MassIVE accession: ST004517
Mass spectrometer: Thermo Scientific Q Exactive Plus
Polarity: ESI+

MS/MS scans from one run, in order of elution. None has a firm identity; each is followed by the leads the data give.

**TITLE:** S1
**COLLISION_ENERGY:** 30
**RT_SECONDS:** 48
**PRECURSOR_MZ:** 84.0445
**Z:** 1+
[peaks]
m/z: 56.0502 abundance: 60 ion: C3H6N+
m/z: 57.0342 abundance: 3 ion: C3H5O+
m/z: 67.0548 abundance: 3
m/z: 84.0446 abundance: 100 ion: precursor
$$$$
Likely formula C4H5NO ([M+H]+, ion C4H6NO+). This scan alone may not settle the call. Confidence 0.75.

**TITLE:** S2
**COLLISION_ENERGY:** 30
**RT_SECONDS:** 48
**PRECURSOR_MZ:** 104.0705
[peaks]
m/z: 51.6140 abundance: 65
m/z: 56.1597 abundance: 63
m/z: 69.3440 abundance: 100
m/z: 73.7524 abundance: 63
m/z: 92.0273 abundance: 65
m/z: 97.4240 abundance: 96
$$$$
Ion formula probably C4H10NO2+. This ion alone may not settle the call. Some main peaks are unassigned, so the spectrum may be mixed. The spectrum may be mixed.

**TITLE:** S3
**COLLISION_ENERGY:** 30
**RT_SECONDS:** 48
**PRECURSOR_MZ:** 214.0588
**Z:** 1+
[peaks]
m/z: 70.0657 abundance: 14 ion: C4H8N+
m/z: 72.0813 abundance: 7 ion: C4H10N+
m/z: 82.0652 abundance: 11 ion: C5H8N+
m/z: 84.0446 abundance: 6 ion: C4H6NO+
m/z: 84.0810 abundance: 20 ion: C5H10N+
m/z: 90.0549 abundance: 32 ion: C3H8NO2+
m/z: 110.0714 abundance: 8 ion: C5H8N3+
m/z: 111.0555 abundance: 16 ion: C5H7N2O+
m/z: 117.0401 abundance: 5
m/z: 122.8392 abundance: 5
m/z: 123.0915 abundance: 13
m/z: 124.0872 abundance: 5 ion: C6H10N3+
m/z: 124.0953 abundance: 21
m/z: 128.0710 abundance: 7 ion: C6H10NO2+
m/z: 155.0816 abundance: 18
m/z: 168.0766 abundance: 18
m/z: 168.1135 abundance: 14
m/z: 214.0585 abundance: 100 ion: precursor
$$$$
Likely Citrulline, NC(=O)NCCCC(N)C(=O)O (C6H13N3O3, [M+K]+). Class: Carboxylic acids and derivatives. This ion alone may not settle the call. Confidence 0.83.

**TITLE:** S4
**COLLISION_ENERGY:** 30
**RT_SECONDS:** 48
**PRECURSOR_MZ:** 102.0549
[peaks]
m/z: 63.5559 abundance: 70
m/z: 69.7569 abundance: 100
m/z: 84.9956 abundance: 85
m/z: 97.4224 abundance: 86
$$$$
Ion formula probably C4H8NO2+. Possibly formed in the source. Some main peaks are unassigned, so the spectrum may be mixed.

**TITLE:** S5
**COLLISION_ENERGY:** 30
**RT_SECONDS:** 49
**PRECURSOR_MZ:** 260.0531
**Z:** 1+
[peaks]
m/z: 70.0656 abundance: 3 ion: C4H8N+
m/z: 84.0444 abundance: 4 ion: C4H6NO+
m/z: 84.0808 abundance: 3 ion: C5H10N+
m/z: 85.0478 abundance: 1
m/z: 86.0966 abundance: 2 ion: C5H12N+
m/z: 88.0395 abundance: 1 ion: C3H6NO2+
m/z: 100.0756 abundance: 1 ion: C5H10NO+
m/z: 114.0662 abundance: 1
m/z: 116.0707 abundance: 1 ion: C5H10NO2+
m/z: 129.1022 abundance: 1
m/z: 130.0497 abundance: 1 ion: C5H8NO3+
m/z: 130.0865 abundance: 2 ion: C6H12NO2+
m/z: 144.1020 abundance: 1
m/z: 147.1126 abundance: 1
m/z: 170.0334 abundance: 1
m/z: 185.0394 abundance: 2
m/z: 243.0987 abundance: 1
m/z: 260.0531 abundance: 100 ion: precursor
$$$$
[M+K]+ of C8H15NO6; probably N-acetylglucosamine, CC(=O)NC1C(O)OC(CO)C(O)C1O or a near isomer. Class: Organooxygen compounds. This ion alone may not settle the call. Confidence 0.71.

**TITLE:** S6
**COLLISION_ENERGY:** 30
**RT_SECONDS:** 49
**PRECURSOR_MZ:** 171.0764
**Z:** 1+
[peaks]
m/z: 89.0709 abundance: 1
m/z: 96.0681 abundance: 22
m/z: 97.0764 abundance: 1 ion: C5H9N2+
m/z: 125.0708 abundance: 28 ion: C6H9N2O+
m/z: 171.0763 abundance: 100 ion: precursor
$$$$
[M+H]+ of C7H10N2O3; best candidate, uncertain: 1-methyl-5-imidazolelactic acid, Cn1cncc1CC(O)C(=O)O. Class: Azoles. Confidence 0.64.
Ranked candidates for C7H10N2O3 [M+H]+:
- 1-methyl-5-imidazolelactic acid, Cn1cncc1CC(O)C(=O)O: 64%
- other: 36%

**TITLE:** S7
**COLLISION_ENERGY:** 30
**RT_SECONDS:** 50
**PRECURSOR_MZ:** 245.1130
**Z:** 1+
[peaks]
m/z: 84.0809 abundance: 4 ion: C5H10N+
m/z: 112.0504 abundance: 6
m/z: 113.0540 abundance: 4
m/z: 132.0765 abundance: 1
m/z: 137.0708 abundance: 3 ion: C7H9N2O+
m/z: 150.0788 abundance: 1
m/z: 151.0867 abundance: 1 ion: C8H11N2O+
m/z: 168.0893 abundance: 1
m/z: 184.0846 abundance: 2
m/z: 186.0999 abundance: 23
m/z: 187.1038 abundance: 1
m/z: 197.0919 abundance: 1 ion: C9H13N2O3+
m/z: 199.1075 abundance: 2 ion: C9H15N2O3+
m/z: 209.0921 abundance: 4 ion: C10H13N2O3+
m/z: 227.1027 abundance: 1 ion: C10H15N2O4+
m/z: 229.1549 abundance: 1
m/z: 230.0898 abundance: 14 ion: C9H14N2O5+•
m/z: 245.1131 abundance: 100 ion: precursor
$$$$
Likely Palythine, COC1=C(NCC(=O)O)CC(O)(CO)CC1=N (C10H16N2O5, [M+H]+). Class: Carboxylic acids and derivatives. Confidence 0.77.
Ranked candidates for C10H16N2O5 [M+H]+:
- Palythine, COC1=C(NCC(=O)O)CC(O)(CO)CC1=N: 77%
- other: 23%

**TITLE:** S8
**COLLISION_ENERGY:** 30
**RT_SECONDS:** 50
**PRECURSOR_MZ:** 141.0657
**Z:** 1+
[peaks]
m/z: 81.0449 abundance: 35 ion: C4H5N2+
m/z: 95.0603 abundance: 20 ion: C5H7N2+
m/z: 123.0552 abundance: 100 ion: C6H7N2O+
m/z: 141.0657 abundance: 22 ion: precursor
$$$$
[M+H]+ of C6H8N2O2; best candidate, uncertain: imidazole propionate, O=C(O)CCc1c[nH]cn1. Class: Azoles. Confidence 0.53.
Ranked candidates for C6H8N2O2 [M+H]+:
- imidazole propionate, O=C(O)CCc1c[nH]cn1: 53%
- 2-(1,2-dihydropyrazin-2-yl)acetic acid, O=C(O)CC1C=NC=CN1: 5%
- other: 42%

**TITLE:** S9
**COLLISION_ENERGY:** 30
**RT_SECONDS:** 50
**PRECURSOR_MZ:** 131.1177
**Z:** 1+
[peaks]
m/z: 72.0812 abundance: 67 ion: C4H10N+
m/z: 72.9222 abundance: 26
m/z: 95.0295 abundance: 31
m/z: 114.0915 abundance: 100 ion: C6H12NO+
$$$$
Likely formula C6H14N2O ([M+H]+, ion C6H15N2O+). Confidence 0.79.
Ranked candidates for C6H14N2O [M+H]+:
- N-acetylputrescine, CC(=O)NCCCCN: 27%
- other: 73%

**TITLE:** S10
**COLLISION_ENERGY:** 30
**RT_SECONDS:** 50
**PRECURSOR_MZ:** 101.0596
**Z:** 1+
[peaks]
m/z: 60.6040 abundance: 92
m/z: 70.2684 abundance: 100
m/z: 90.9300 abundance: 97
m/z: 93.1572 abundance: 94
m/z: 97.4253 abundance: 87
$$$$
Ion formula probably C5H9O2+. Possibly formed in the source. Some main peaks are unassigned, so the spectrum may be mixed.

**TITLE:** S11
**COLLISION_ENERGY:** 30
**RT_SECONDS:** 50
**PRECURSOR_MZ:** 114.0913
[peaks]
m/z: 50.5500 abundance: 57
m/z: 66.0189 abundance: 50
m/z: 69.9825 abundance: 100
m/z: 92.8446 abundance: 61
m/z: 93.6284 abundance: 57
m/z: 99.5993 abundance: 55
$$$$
Composition C6H12NO+; not identified further. This ion alone may not settle the call. Some main peaks are unassigned, so the spectrum may be mixed.

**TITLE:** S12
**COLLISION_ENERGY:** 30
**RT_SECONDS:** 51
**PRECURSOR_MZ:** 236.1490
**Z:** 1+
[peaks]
m/z: 57.0341 abundance: 3 ion: C3H5O+
m/z: 58.0658 abundance: 7 ion: C3H8N+
m/z: 59.0736 abundance: 2
m/z: 60.0813 abundance: 4 ion: C3H10N+
m/z: 70.0656 abundance: 3 ion: C4H8N+
m/z: 72.0812 abundance: 2 ion: C4H10N+
m/z: 75.0445 abundance: 2 ion: C3H7O2+
m/z: 84.0446 abundance: 2 ion: C4H6NO+
m/z: 84.0810 abundance: 5 ion: C5H10N+
m/z: 86.0967 abundance: 2 ion: C5H12N+
m/z: 87.0442 abundance: 4 ion: C4H7O2+
m/z: 126.0548 abundance: 4 ion: C6H8NO2+
m/z: 138.0549 abundance: 7 ion: C7H8NO2+
m/z: 144.0656 abundance: 3
m/z: 146.0600 abundance: 3
m/z: 200.0914 abundance: 3
m/z: 218.1027 abundance: 6
m/z: 236.1492 abundance: 100 ion: precursor
$$$$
Ion formula probably C10H22NO5+. This scan alone may not settle the call. Confidence 0.83.
Ranked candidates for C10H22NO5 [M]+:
- COC1OC(CO)C(O)C(O)C1[N+](C)(C)C: 10%
- CC[N+](C)(C)C1C(O)OC(CO)C(O)C1O: 8%
- COC1C(O)C(CO)OC(O)C1[N+](C)(C)C: 3%
- other: 79%

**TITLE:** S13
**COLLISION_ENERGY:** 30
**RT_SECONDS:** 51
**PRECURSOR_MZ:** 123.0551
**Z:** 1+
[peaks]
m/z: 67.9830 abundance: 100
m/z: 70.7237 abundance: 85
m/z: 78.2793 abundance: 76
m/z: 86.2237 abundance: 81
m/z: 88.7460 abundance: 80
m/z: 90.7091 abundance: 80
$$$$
Ion formula probably C6H7N2O+. This scan alone may not settle the call. Some main peaks are unassigned, so the spectrum may be mixed.

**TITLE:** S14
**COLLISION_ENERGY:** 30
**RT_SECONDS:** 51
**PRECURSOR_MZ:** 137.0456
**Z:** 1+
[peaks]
m/z: 110.0349 abundance: 3 ion: C4H4N3O+
m/z: 119.0353 abundance: 2 ion: C5H3N4+
m/z: 121.0647 abundance: 3
m/z: 137.0457 abundance: 100 ion: precursor
$$$$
Composition C5H5N4O+; not identified further. Confidence 0.92.

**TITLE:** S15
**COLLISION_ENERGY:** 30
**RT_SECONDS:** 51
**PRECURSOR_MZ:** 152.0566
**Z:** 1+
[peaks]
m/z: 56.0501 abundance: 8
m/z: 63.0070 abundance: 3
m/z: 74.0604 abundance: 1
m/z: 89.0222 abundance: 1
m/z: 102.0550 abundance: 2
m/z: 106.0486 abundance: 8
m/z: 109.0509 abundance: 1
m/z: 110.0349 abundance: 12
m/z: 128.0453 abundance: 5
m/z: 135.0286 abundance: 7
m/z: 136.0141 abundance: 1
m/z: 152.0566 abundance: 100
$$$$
Composition C5H6N5O+; not identified further.

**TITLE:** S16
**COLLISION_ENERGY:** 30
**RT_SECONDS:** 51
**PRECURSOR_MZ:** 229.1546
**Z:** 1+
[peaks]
m/z: 58.0657 abundance: 2 ion: C3H8N+
m/z: 60.0814 abundance: 4 ion: C3H10N+ protonated trimethylamine
m/z: 70.0656 abundance: 9 ion: C4H8N+ pyrrolinium (proline/pyrrolidine immonium)
m/z: 100.0756 abundance: 1 ion: C5H10NO+
m/z: 114.0549 abundance: 1 ion: C5H8NO2+
m/z: 114.0913 abundance: 1
m/z: 124.0757 abundance: 2 ion: C7H10NO+
m/z: 142.0862 abundance: 15 ion: C7H12NO2+
m/z: 170.0810 abundance: 1 ion: C8H12NO3+
m/z: 229.1547 abundance: 100 ion: precursor
$$$$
Likely Tmap, CC(C(=O)N1CCCC1C(=O)[O-])[N+](C)(C)C (C11H21N2O3, [M]+). Class: Carboxylic acids and derivatives. Confidence 0.71.
Ranked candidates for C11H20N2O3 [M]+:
- Tmap, CC(C(=O)N1CCCC1C(=O)[O-])[N+](C)(C)C: 71%
- other: 29%

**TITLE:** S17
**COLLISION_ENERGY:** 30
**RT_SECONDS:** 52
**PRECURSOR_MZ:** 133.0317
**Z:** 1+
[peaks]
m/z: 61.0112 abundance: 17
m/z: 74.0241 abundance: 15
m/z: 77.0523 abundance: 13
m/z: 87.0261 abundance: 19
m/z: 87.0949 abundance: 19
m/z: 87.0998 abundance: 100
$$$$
Composition C5H9O2S+; not identified further. This ion alone may not settle the call. Some main peaks are unassigned, so the spectrum may be mixed.

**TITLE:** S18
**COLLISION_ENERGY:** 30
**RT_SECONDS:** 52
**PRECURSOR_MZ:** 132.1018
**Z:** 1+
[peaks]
m/z: 69.0704 abundance: 9 ion: C5H9+
m/z: 86.0966 abundance: 100 ion: C5H12N+
$$$$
Likely formula C6H13NO2 ([M+H]+, ion C6H14NO2+). Class: Carboxylic acids and derivatives. Confidence 0.85.
Ranked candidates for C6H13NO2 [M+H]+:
- Leucine, CC(C)CC(N)C(=O)O: 34%
- Norleucine, CCCCC(N)C(=O)O: 6%
- Isoleucine, CCC(C)C(N)C(=O)O: 3%
- other: 57%

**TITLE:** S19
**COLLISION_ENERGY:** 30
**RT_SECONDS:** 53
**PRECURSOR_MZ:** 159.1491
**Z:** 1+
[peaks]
m/z: 55.0549 abundance: 4 ion: C4H7+
m/z: 57.0341 abundance: 5 ion: C3H5O+
m/z: 60.0813 abundance: 11 ion: C3H10N+
m/z: 69.0704 abundance: 4 ion: C5H9+
m/z: 70.0656 abundance: 77 ion: C4H8N+
m/z: 74.0604 abundance: 4
m/z: 83.0493 abundance: 3
m/z: 86.0602 abundance: 18 ion: C4H8NO+ (piece *CNC(=O)CC)
m/z: 86.0965 abundance: 100 ion: C5H12N+ (piece *CCCCCN)
m/z: 96.0806 abundance: 5 ion: C6H10N+
m/z: 101.0597 abundance: 15
m/z: 103.1229 abundance: 5 ion: C5H15N2+ (piece *NCCCCCN)
m/z: 113.0709 abundance: 47
m/z: 114.0549 abundance: 12
m/z: 114.0912 abundance: 6 ion: C6H12NO+
m/z: 115.0866 abundance: 4 ion: C5H11N2O+
m/z: 142.1226 abundance: 40 ion: C8H16NO+
m/z: 159.1492 abundance: 36 ion: precursor
$$$$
Likely C3:0 Cadaverine, CCC(=O)NCCCCCN (C8H18N2O, [M+H]+). Class: Carboxylic acids and derivatives. Confidence 0.83.
Ranked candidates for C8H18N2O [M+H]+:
- C3:0 Cadaverine, CCC(=O)NCCCCCN: 83%
- other: 17%

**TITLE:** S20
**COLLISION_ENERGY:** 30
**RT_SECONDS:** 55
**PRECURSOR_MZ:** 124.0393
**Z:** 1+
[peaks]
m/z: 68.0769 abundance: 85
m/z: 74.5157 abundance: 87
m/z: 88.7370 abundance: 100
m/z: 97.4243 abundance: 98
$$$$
Ion formula probably C6H6NO2+. This scan alone may not settle the call. Some main peaks are unassigned, so the spectrum may be mixed.

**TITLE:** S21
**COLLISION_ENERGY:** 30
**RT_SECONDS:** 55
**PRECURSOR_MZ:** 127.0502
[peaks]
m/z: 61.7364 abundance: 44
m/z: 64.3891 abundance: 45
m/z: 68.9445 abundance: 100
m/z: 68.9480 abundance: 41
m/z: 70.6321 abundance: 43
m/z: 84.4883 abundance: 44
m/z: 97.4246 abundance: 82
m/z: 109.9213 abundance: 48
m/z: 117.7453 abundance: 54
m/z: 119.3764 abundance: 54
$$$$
Ion formula probably C5H7N2O2+. Some main peaks are unassigned, so the spectrum may be mixed.

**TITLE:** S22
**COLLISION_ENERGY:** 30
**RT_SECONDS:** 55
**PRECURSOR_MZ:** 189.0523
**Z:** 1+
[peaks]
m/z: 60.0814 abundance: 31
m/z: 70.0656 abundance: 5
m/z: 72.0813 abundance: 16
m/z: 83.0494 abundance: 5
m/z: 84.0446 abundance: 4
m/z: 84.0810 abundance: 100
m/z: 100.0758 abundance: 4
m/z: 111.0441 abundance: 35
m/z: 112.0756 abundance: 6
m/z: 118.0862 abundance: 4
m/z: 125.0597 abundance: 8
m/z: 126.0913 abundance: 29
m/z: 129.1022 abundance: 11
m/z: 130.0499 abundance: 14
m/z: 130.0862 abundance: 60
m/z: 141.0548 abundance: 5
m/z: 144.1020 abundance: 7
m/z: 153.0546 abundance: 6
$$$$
Small ions: 153.0546 C8H9O3+, 141.0548 C7H9O3+, 130.0499 C5H8NO3+, 125.0597 C7H9O2+, 112.0756 C6H10NO+, 111.0441 C6H7O2+, 84.0810 C5H10N+, 72.0813 C4H10N+, 60.0814 C3H10N+. Possible markers: 84.0810 (lysine or pipecolate immonium). The spectrum may be mixed.

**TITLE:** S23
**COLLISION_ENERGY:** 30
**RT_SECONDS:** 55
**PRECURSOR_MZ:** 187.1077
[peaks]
m/z: 69.0341 abundance: 3
m/z: 70.0656 abundance: 34 ion: C4H8N+
m/z: 72.0813 abundance: 5 ion: C4H10N+
m/z: 81.0337 abundance: 3
m/z: 83.0858 abundance: 3
m/z: 84.0446 abundance: 10 ion: C4H6NO+
m/z: 84.0809 abundance: 3
m/z: 88.0217 abundance: 16
m/z: 100.0758 abundance: 3
m/z: 116.0706 abundance: 100 ion: C5H10NO2+
m/z: 128.0707 abundance: 4 ion: C6H10NO2+
m/z: 142.0862 abundance: 3
m/z: 170.0813 abundance: 4
m/z: 187.1080 abundance: 15 ion: precursor
$$$$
[M+H]+ of C8H14N2O3; probably Alanyl-proline, CC(N)C(=O)N1CCCC1C(=O)O or a near isomer. Class: Carboxylic acids and derivatives. Confidence 0.70.
Ranked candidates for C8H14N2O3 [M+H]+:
- Alanyl-proline, CC(N)C(=O)N1CCCC1C(=O)O: 70%
- other: 30%

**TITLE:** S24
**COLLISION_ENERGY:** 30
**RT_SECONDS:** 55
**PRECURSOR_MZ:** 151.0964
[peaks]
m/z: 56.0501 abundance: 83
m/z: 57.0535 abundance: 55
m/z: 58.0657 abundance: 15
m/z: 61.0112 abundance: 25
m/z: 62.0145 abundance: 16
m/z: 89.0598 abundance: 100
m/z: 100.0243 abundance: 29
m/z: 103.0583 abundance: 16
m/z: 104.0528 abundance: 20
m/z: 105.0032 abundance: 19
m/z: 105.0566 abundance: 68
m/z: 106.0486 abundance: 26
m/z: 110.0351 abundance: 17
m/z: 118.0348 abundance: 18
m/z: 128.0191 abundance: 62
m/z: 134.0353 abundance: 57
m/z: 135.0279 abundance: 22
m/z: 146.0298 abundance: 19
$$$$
[M+H]+ of C6H14O4; best candidate, uncertain: Triethylene glycol, OCCOCCOCCO. Some main peaks are unassigned, so the spectrum may be mixed. The spectrum may be mixed.

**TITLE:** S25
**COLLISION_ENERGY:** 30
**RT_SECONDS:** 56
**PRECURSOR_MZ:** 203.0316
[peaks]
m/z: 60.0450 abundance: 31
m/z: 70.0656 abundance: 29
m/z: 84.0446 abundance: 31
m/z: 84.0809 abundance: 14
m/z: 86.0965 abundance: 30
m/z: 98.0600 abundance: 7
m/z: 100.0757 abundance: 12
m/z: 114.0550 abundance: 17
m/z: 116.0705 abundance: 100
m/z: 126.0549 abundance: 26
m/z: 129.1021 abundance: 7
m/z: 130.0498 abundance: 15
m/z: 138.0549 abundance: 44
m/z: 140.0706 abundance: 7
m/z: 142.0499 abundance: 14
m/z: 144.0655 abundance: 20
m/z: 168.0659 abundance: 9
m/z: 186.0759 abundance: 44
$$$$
Small ions: 126.0549 C6H8NO2+, 114.0550 C5H8NO2+, 98.0600 C5H8NO+, 84.0446 C4H6NO+, 70.0656 C4H8N+, 60.0450 C2H6NO+. Possible markers: 84.0446 (glutamate or glutamine fragment), 70.0656 (proline immonium). The spectrum may be mixed.
